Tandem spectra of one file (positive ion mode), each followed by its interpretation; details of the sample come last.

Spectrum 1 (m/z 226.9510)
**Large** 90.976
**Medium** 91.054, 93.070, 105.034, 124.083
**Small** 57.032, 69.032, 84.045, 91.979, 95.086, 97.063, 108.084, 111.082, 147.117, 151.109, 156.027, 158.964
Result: Formula: undetermined. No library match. Elutes at 22.0 min.

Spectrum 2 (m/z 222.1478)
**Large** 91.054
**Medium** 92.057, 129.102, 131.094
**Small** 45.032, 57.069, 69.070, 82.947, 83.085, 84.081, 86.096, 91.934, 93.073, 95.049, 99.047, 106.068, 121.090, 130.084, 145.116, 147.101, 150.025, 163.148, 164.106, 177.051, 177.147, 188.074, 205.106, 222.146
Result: Tentative composition C13H20NO2+. Elutes at 22.8 min.
Peaks: 57.069 C4H9+; 69.070 C5H9+; 84.081 C5H10N+; 86.096 C5H12N+; 91.054 C7H7+; 95.049 C6H7O+; 163.148 C12H19+ (loss of CHNO2); 164.106 C10H14NO+ (loss of C3H6O)

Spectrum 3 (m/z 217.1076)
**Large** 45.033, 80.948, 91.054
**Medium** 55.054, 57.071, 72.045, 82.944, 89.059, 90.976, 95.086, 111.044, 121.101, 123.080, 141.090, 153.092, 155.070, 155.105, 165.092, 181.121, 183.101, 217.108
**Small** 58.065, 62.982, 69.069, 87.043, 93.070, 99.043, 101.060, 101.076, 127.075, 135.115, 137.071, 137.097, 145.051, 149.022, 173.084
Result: Tentative composition C10H17O5+. This spectrum alone may not be enough to confirm it. Elutes at 23.1 min.
Structure candidates, most likely first: Lactone G (AA-DEG), O=C1CCCCC(=O)OCCOCCO1 as [M+H]+ 0.12; bis(2-hydroxyethyl) hexanedioate, O=C(CCCCC(=O)OCCO)OCCO as [M+H-H2O]+ 0.11; 6-[2-(2-hydroxyethoxy)ethoxy]-6-oxohexanoic acid, O=C(O)CCCCC(=O)OCCOCCO as [M+H-H2O]+ 0.05; not listed 0.72
Peaks: 45.033 C2H5O+; 55.054 C4H7+; 57.071 C4H9+; 69.069 C5H9+; 89.059 C4H9O2+; 91.054 C7H7+; 93.070 C7H9+; 95.086 C7H11+; 101.060 C5H9O2+; 111.044 C6H7O2+; 121.101 C9H13+ (loss of CH4O5); 123.080 C8H11O+ (loss of C2H6O4); 127.075 C7H11O2+ (loss of C3H6O3); 137.097 C9H13O+ (loss of CH4O4); 141.090 C8H13O2+ (loss of C2H4O3); 155.070 C8H11O3+ (loss of C2H6O2); 217.108 C10H17O5+ (precursor)

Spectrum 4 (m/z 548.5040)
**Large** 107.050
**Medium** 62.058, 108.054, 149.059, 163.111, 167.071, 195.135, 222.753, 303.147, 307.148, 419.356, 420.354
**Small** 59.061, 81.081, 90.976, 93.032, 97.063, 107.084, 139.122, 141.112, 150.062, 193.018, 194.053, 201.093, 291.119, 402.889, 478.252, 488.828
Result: Low-mass fragments fit 167.071 C9H11O3+, 139.122 C8H15N2+, 107.050 C7H7O+. Candidate ion formulas, none certain: C35H66NO3+ 0.45. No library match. Elutes at 23.8 min.

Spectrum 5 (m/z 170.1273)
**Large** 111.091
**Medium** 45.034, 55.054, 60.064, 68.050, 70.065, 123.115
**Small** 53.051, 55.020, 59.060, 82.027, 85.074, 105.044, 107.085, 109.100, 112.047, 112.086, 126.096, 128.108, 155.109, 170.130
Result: C8H16N3O+; most likely C8H15N3O as [M+H]+. No structure assigned. A better scan would help confirm this. Elutes at 25.2 min.
Peaks: 45.034 C2H5O+; 55.054 C4H7+; 59.060 C2H7N2+; 68.050 C4H6N+; 70.065 C4H8N+; 111.091 C6H11N2+ (loss of C2H5NO); 128.108 C7H14NO+ (loss of CH2N2); 170.130 C8H16N3O+ (precursor)

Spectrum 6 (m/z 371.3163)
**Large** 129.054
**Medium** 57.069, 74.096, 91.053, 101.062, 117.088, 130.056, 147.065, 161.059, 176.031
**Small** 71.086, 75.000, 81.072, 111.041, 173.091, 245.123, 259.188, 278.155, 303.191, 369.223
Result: Tentative composition C22H43O4+. Elutes at 26.7 min.
Peaks: 57.069 C4H9+; 71.086 C5H11+; 91.053 C7H7+; 129.054 C6H9O3+; 147.065 C6H11O4+

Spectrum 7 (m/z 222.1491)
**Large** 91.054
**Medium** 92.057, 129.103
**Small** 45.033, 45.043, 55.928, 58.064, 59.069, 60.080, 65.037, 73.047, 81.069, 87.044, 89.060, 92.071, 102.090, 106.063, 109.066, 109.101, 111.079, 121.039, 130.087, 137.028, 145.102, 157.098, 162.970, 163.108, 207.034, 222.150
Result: Tentative composition C13H20NO2+. Elutes at 26.9 min.
Peaks: 60.080 C3H10N+; 87.044 C4H7O2+; 91.054 C7H7+; 92.071 C3H10NO2+; 109.101 C8H13+; 130.087 C6H12NO2+ (loss of C7H8); 222.150 C13H20NO2+ (precursor)

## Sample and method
Sample origin: Nepenthes x ventrata
MS platform: Bruker Daltonics maXis series
Treatment: untreated (no prey)
Time: 72 h
Method: diluted 1:10 injection, positive mode
Material: leaf blade
Extract: non-polar (MTBE)
Dataset: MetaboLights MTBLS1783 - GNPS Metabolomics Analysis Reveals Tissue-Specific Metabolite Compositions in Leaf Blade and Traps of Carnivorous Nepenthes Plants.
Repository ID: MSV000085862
